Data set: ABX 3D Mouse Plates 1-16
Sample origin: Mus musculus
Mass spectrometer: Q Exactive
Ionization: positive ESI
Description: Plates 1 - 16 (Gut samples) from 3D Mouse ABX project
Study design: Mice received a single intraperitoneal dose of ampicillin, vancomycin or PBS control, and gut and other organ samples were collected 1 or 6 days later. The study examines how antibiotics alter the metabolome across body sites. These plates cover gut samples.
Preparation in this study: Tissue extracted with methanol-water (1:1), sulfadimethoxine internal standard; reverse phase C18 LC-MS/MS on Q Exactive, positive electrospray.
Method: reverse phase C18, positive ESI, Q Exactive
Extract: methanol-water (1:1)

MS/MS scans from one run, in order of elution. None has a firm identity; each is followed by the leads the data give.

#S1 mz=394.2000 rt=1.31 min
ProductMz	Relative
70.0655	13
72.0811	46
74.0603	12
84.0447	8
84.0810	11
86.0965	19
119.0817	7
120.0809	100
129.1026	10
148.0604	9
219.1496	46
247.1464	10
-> By mass alone: 120.0809 C8H10N+, 119.0817 C4H11N2O2+, 86.0965 C5H12N+, 84.0810 C5H10N+, 84.0447 C4H6NO+, 74.0603 C3H8NO+, 72.0811 C4H10N+, 70.0655 C4H8N+. Tentative formulas, best first: C16H32N3O6S+, score 0.12.

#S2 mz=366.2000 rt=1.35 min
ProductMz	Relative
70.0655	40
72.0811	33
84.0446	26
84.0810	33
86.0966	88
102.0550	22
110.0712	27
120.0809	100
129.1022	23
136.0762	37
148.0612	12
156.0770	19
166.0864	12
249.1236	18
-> Ion formula probably C16H29N3NaO5+. This ion alone may not settle the call. Estimated probability 0.62.
Peak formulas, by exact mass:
- 70.0655 C4H8N+
- 72.0811 C4H10N+
- 84.0446 C4H6NO+
- 84.0810 C5H10N+
- 86.0966 C5H12N+
- 102.0550 C4H8NO2+
- 110.0712 C5H8N3+
- 120.0809 C8H10N+
- 136.0762 C8H10NO+
- 148.0612 C5H10NO4+
- 156.0770 C6H10N3O2+
- 166.0864 C9H12NO2+
- 249.1236 C13H17N2O3+

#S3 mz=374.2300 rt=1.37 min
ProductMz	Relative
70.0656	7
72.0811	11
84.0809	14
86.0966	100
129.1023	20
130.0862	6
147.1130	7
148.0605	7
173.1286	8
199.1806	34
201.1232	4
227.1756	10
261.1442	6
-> [M+H]+ of C17H31N3O6; a weak lead is Ile-Ile-Glu, CCC(C)C(N)C(=O)NC(C(=O)NC(CCC(=O)O)C(=O)O)C(C)CC or something close to it. Estimated probability 0.51.
Chance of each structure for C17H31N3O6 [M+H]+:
- Ile-Ile-Glu, CCC(C)C(N)C(=O)NC(C(=O)NC(CCC(=O)O)C(=O)O)C(C)CC 16%
- Leu-Leu-Glu, CC(C)CC(N)C(=O)NC(CC(C)C)C(=O)NC(CCC(=O)O)C(=O)O 10%
- Ile-Leu-Glu, CCC(C)C(N)C(=O)NC(CC(C)C)C(=O)NC(CCC(=O)O)C(=O)O 7%
- Leu-Ile-Glu, CCC(C)C(NC(=O)C(N)CC(C)C)C(=O)NC(CCC(=O)O)C(=O)O 5%
- something else 62%
Peak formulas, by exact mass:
- 70.0656 C4H8N+
- 72.0811 C4H10N+
- 84.0809 C5H10N+
- 86.0966 C5H12N+
- 130.0862 C6H12NO2+
- 147.1130 C6H15N2O2+
- 148.0605 C5H10NO4+
- 173.1286 C8H17N2O2+
- 199.1806 C11H23N2O+
- 201.1232 C9H17N2O3+
- 227.1756 C12H23N2O2+
- 261.1442 C11H21N2O5+

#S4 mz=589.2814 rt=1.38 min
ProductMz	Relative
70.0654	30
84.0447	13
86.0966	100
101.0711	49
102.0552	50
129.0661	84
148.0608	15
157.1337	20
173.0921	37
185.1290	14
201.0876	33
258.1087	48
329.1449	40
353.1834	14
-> Likely formula C24H40N6O11 ([M+H]+, ion C24H41N6O11+). Estimated probability 0.90.
Peak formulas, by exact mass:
- 70.0654 C4H8N+
- 84.0447 C4H6NO+
- 86.0966 C5H12N+
- 101.0711 C4H9N2O+
- 102.0552 C4H8NO2+
- 129.0661 C5H9N2O2+
- 148.0608 C5H10NO4+
- 157.1337 C8H17N2O+
- 173.0921 C7H13N2O3+
- 185.1290 C9H17N2O2+
- 258.1087 C10H16N3O5+

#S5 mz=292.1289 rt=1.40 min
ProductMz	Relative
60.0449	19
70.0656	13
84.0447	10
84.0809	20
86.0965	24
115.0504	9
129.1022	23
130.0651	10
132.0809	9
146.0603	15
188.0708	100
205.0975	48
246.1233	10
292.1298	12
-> Likely NC(CO)C(=O)NC(Cc1c[nH]c2ccccc12)C(=O)O or a close isomer (C14H17N3O4, [M+H]+). Estimated probability 0.73.
Chance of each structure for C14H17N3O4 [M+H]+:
- NC(CO)C(=O)NC(Cc1c[nH]c2ccccc12)C(=O)O 73%
- something else 27%
Peak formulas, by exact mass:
- 60.0449 C2H6NO+
- 70.0656 C4H8N+
- 84.0447 C4H6NO+
- 84.0809 C5H10N+
- 86.0965 C5H12N+
- 115.0504 C4H7N2O2+
- 130.0651 C9H8N+
- 132.0809 C9H10N+
- 146.0603 C9H8NO+
- 188.0708 C11H10NO2+
- 205.0975 C11H13N2O2+
- 246.1233 C13H16N3O2+
- 292.1298 C14H18N3O4+ (precursor)

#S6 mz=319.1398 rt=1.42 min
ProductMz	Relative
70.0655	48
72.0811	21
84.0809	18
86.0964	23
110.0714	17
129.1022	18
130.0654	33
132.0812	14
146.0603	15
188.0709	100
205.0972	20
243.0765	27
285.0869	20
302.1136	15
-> Likely Asn-Trp, NC(=O)CC(N)C(=O)NC(Cc1c[nH]c2ccccc12)C(=O)O or a close isomer (C15H18N4O4, [M+H]+). Estimated probability 0.74.
Chance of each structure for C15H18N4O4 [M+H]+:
- Asn-Trp, NC(=O)CC(N)C(=O)NC(Cc1c[nH]c2ccccc12)C(=O)O 74%
- something else 26%
Peak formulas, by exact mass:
- 70.0655 C4H8N+
- 72.0811 C4H10N+
- 84.0809 C5H10N+
- 86.0964 C5H12N+
- 110.0714 C5H8N3+
- 130.0654 C9H8N+
- 132.0812 C9H10N+
- 146.0603 C9H8NO+
- 188.0709 C11H10NO2+
- 205.0972 C11H13N2O2+
- 243.0765 C13H11N2O3+
- 302.1136 C15H16N3O4+

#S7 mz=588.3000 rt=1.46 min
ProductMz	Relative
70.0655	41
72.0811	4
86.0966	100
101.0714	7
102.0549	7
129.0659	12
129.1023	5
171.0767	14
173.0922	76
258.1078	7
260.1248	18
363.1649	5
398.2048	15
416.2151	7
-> By mass alone: 173.0922 C7H13N2O3+, 171.0767 C7H11N2O3+, 129.0659 C5H9N2O2+, 102.0549 C4H8NO2+, 101.0714 C4H9N2O+, 86.0966 C5H12N+, 70.0655 C4H8N+.

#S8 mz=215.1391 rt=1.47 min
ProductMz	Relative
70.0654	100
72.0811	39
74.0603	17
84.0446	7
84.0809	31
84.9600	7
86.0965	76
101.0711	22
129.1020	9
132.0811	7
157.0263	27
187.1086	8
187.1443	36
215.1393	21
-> Likely formula C10H18N2O3 ([M+H]+, ion C10H19N2O3+). Estimated probability 0.85.
Chance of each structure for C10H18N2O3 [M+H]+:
- CC(C)CC1NC(=O)C(C(C)O)NC1=O 12%
- 3-butan-2-yl-6-(1-hydroxyethyl)piperazine-2,5-dione, CCC(C)C1NC(=O)C(C(C)O)NC1=O (in silico) 5%
- something else 83%
Peak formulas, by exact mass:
- 70.0654 C4H8N+
- 72.0811 C4H10N+
- 74.0603 C3H8NO+
- 84.0446 C4H6NO+
- 84.0809 C5H10N+
- 86.0965 C5H12N+
- 101.0711 C4H9N2O+
- 132.0811 C9H10N+
- 187.1086 C8H15N2O3+
- 187.1443 C9H19N2O2+
- 215.1393 C10H19N2O3+ (precursor)

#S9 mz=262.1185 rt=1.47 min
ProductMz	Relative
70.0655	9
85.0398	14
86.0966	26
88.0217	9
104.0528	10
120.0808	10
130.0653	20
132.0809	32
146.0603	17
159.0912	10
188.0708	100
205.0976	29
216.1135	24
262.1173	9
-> Likely Glycyl-tryptophan, NCC(=O)NC(Cc1c[nH]c2ccccc12)C(=O)O or a close isomer (C13H15N3O3, [M+H]+). Estimated probability 0.74.
Chance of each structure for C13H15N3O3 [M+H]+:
- Glycyl-tryptophan, NCC(=O)NC(Cc1c[nH]c2ccccc12)C(=O)O 74%
- something else 26%
Peak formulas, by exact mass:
- 70.0655 C4H8N+
- 85.0398 C3H5N2O+
- 86.0966 C5H12N+
- 120.0808 C8H10N+
- 130.0653 C9H8N+
- 132.0809 C9H10N+
- 146.0603 C9H8NO+
- 159.0912 C10H11N2+
- 188.0708 C11H10NO2+
- 205.0976 C11H13N2O2+
- 216.1135 C12H14N3O+
- 262.1173 C13H16N3O3+ (precursor)

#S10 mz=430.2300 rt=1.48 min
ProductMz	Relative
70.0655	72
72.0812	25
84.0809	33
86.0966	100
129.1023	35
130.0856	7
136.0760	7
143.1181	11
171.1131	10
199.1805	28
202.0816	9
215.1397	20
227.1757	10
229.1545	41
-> Likely formula C18H31N5O7 ([M+H]+, ion C18H32N5O7+). A better scan would help confirm this. Estimated probability 0.91.
Peak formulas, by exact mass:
- 70.0655 C4H8N+
- 72.0812 C4H10N+
- 84.0809 C5H10N+
- 86.0966 C5H12N+
- 130.0856 C6H12NO2+
- 136.0760 C8H10NO+
- 143.1181 C7H15N2O+
- 171.1131 C8H15N2O2+
- 199.1805 C11H23N2O+
- 202.0816 C7H12N3O4+
- 215.1397 C10H19N2O3+
- 227.1757 C12H23N2O2+
- 229.1545 C11H21N2O3+

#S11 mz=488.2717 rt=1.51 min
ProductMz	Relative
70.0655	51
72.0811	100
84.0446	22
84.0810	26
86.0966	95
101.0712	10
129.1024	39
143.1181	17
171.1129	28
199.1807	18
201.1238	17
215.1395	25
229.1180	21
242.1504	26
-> Ion formula probably C21H38N5O8+. Estimated probability 0.68.
Peak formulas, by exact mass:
- 70.0655 C4H8N+
- 72.0811 C4H10N+
- 84.0446 C4H6NO+
- 84.0810 C5H10N+
- 86.0966 C5H12N+
- 101.0712 C4H9N2O+
- 143.1181 C7H15N2O+
- 171.1129 C8H15N2O2+
- 199.1807 C11H23N2O+
- 201.1238 C9H17N2O3+
- 215.1395 C10H19N2O3+
- 229.1180 C10H17N2O4+
- 242.1504 C11H20N3O3+

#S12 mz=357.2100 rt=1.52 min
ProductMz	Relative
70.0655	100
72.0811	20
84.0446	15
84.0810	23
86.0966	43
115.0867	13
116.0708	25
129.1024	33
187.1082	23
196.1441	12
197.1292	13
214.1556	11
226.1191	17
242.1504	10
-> By mass alone: 116.0708 C5H10NO2+, 115.0867 C5H11N2O+, 86.0966 C5H12N+, 84.0810 C5H10N+, 84.0446 C4H6NO+, 72.0811 C4H10N+, 70.0655 C4H8N+.

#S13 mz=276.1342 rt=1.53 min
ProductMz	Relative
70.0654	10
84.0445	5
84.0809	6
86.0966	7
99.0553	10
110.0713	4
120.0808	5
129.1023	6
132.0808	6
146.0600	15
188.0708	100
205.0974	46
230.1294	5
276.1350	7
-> Likely Alanyl-tryptophan, CC(N)C(=O)NC(Cc1c[nH]c2ccccc12)C(=O)O or a close isomer (C14H17N3O3, [M+H]+). Class: Carboxylic acids and derivatives. Estimated probability 0.73.
Chance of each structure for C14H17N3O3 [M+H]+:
- Alanyl-tryptophan, CC(N)C(=O)NC(Cc1c[nH]c2ccccc12)C(=O)O 73%
- something else 27%
Peak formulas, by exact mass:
- 70.0654 C4H8N+
- 84.0445 C4H6NO+
- 84.0809 C5H10N+
- 86.0966 C5H12N+
- 99.0553 C4H7N2O+
- 110.0713 C5H8N3+
- 120.0808 C8H10N+
- 132.0808 C9H10N+
- 146.0600 C9H8NO+
- 188.0708 C11H10NO2+
- 205.0974 C11H13N2O2+
- 230.1294 C13H16N3O+
- 276.1350 C14H18N3O3+ (precursor)

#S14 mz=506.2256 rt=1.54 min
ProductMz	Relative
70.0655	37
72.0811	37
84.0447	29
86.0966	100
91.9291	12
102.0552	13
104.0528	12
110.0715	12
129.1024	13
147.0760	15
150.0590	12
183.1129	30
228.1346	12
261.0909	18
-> Ion formula probably C20H36N5O8S+. This ion alone may not settle the call. Estimated probability 0.82.
Peak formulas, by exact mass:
- 70.0655 C4H8N+
- 72.0811 C4H10N+
- 84.0447 C4H6NO+
- 86.0966 C5H12N+
- 102.0552 C4H8NO2+
- 104.0528 C4H10NS+
- 110.0715 C5H8N3+
- 147.0760 C5H11N2O3+
- 150.0590 C5H12NO2S+
- 183.1129 C9H15N2O2+
- 228.1346 C10H18N3O3+

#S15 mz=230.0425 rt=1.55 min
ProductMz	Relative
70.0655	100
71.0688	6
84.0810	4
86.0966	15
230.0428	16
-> Probably not a sample metabolite as such: iron adduct ion, FeC9H18OS+. A better scan would help confirm this. Estimated probability 0.72.
